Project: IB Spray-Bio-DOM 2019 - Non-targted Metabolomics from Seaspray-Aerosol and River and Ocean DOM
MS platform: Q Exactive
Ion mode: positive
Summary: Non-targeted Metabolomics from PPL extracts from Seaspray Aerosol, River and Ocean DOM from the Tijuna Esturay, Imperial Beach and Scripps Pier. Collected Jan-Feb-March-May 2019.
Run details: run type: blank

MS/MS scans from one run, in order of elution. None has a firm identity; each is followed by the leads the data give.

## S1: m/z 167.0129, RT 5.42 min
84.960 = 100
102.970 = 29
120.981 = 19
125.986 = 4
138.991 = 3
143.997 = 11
Reads as inorganic or metal-containing ion. Estimated probability 0.80.

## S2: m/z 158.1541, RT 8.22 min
78.997 = 1
95.086 = 1
97.008 = 4
98.060 = 1
102.091 = 31 C5H12NO+ (C4H8 lost)
106.992 = 5
112.075 = 1
116.107 = 1
125.003 = 12
130.008 = 1
148.019 = 1
158.154 = 100 C9H20NO+ precursor
C9H20NO+; most likely C9H19NO as [M+H]+. No structure assigned. Estimated probability 0.82.

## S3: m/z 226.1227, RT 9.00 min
84.960 = 12
91.054 = 100 C7H7+ (C8H9NO lost)
102.970 = 3
143.997 = 6
148.076 = 8 C9H10NO+ (C6H6 lost)
161.970 = 3
162.008 = 21
180.018 = 3
181.101 = 7 C14H13+ (CH3NO lost)
185.024 = 2
226.123 = 18 C15H16NO+ precursor
Tentative composition C15H16NO+. Estimated probability 0.82.

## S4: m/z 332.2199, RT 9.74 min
91.054 = 100 C7H7+
240.269 = 59
Ion formula C18H31NNaO3+; adduct and structure open. Another ion of the same compound would help confirm this. Estimated probability 0.97.

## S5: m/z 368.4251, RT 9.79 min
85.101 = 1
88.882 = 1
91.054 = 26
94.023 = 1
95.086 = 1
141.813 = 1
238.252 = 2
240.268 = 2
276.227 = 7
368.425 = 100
Ion formula C25H54N+; adduct and structure open.

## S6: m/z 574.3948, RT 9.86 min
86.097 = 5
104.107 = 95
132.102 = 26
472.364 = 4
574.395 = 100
Formula candidates: C30H56NO9+ (score 0.79, explains 92%). Low-mass fragments fit 132.102 C6H14NO2+, 104.107 C5H14NO+. Possible markers: 104.107 (choline).

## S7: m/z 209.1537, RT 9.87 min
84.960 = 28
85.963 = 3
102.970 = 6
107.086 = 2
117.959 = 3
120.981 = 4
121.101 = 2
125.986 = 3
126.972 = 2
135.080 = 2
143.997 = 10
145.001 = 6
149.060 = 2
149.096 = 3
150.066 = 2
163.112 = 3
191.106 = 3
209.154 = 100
Ion formula C13H21O2+; adduct and structure open. This scan alone may not settle the call.

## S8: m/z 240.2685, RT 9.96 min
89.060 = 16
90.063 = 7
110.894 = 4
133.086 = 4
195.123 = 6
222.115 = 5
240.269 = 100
Not annotated.

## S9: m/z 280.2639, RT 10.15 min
81.070 = 84 C6H9+ (C12H25NO lost)
83.086 = 51 C6H11+ (C12H23NO lost)
93.070 = 20 C7H9+ (C11H25NO lost)
95.086 = 100 C7H11+ (C11H23NO lost)
97.101 = 43 C7H13+ (C11H21NO lost)
100.076 = 19 C5H10NO+ (C13H24 lost)
107.086 = 21 C8H11+ (C10H23NO lost)
109.101 = 70 C8H13+ (C10H21NO lost)
119.086 = 25 C9H11+ (C9H23NO lost)
121.101 = 31 C9H13+ (C9H21NO lost)
123.117 = 37 C9H15+ (C9H19NO lost)
133.101 = 37 C10H13+ (C8H21NO lost)
135.117 = 20 C10H15+ (C8H19NO lost)
147.117 = 32 C11H15+ (C7H19NO lost)
161.133 = 24
245.227 = 74 C18H29+ (H2O + NH3 lost)
263.237 = 63 C18H31O+ (NH3 lost)
280.264 = 59 C18H34NO+ precursor
Likely the lipid FA 18:2 amide (C18H33NO, [M+H]+). Estimated probability 0.79.

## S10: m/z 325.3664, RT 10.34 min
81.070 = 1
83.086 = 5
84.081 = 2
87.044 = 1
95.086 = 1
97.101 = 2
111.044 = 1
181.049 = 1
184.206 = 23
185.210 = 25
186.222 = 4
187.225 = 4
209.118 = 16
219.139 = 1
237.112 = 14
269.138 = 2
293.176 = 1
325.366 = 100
Low-mass fragments fit 111.044 C6H7O2+, 97.101 C7H13+, 95.086 C7H11+, 84.081 C5H10N+, 83.086 C6H11+, 81.070 C6H9+.

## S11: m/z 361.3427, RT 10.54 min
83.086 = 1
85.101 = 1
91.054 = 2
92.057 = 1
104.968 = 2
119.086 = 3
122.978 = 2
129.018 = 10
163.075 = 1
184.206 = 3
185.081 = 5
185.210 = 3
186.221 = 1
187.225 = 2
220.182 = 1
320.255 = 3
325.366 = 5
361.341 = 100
Neutral losses: HCl to 325.366. Low-mass fragments fit 129.018 C5H5O4+, 119.086 C9H11+, 91.054 C7H7+, 85.101 C6H13+, 83.086 C6H11+. Possible markers: 91.054 (benzyl or tropylium).

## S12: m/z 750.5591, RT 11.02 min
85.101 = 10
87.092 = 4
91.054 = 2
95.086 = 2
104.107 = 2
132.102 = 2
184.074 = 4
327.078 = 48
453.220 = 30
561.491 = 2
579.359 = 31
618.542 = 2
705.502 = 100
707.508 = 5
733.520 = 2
Neutral losses: C2H7N to 705.502. Low-mass fragments fit 85.101 C6H13+.

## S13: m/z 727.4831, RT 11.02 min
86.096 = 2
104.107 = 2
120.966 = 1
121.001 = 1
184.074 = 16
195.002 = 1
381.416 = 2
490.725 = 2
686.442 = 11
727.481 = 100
Low-mass fragments fit 104.107 C5H14NO+, 86.096 C5H12N+.

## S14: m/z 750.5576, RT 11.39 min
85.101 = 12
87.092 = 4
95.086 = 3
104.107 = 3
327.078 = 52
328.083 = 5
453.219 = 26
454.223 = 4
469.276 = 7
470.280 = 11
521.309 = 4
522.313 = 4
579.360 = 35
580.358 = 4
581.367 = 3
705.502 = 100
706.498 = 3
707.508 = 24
Neutral losses: C2H7N to 705.502. Low-mass fragments fit 85.101 C6H13+.

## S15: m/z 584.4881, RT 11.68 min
76.040 = 8 C2H6NO2+
81.070 = 4 C6H9+
83.086 = 6 C6H11+
90.055 = 100 C3H8NO2+
95.086 = 6 C7H11+
97.101 = 5 C7H13+
107.086 = 3
109.101 = 3
121.101 = 7 C9H13+
135.117 = 6 C10H15+
219.211 = 4 C16H27+
237.222 = 8 C16H29O+
266.248 = 7 C17H32NO+
294.244 = 4
312.253 = 13 C18H34NO3+
326.269 = 34 C19H36NO3+
342.204 = 6
344.279 = 7 C19H38NO4+
Tentative composition C34H66NO6+. Estimated probability 0.87.

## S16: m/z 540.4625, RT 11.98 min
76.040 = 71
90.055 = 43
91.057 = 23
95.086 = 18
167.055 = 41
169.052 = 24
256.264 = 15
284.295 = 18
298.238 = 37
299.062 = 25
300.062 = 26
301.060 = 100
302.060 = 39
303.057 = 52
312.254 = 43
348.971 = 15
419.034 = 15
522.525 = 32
C32H62NO5+; most likely C32H61NO5 as [M+H]+. No structure assigned. Some main peaks are unassigned, so the spectrum may be mixed.
